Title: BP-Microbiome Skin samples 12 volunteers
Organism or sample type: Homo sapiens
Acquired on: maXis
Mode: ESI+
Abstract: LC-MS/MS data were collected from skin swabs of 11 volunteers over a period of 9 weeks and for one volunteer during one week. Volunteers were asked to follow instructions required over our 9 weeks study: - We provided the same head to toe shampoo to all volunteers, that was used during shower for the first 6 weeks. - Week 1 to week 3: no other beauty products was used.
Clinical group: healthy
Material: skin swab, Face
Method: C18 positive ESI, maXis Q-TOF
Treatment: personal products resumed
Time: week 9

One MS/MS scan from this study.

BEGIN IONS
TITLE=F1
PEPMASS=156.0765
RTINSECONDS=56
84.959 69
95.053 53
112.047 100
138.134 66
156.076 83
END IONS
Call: Ion formula probably C6H10N3O2+. Another ion of the same compound would help confirm this. Much of the strong signal is not assigned to this ion.
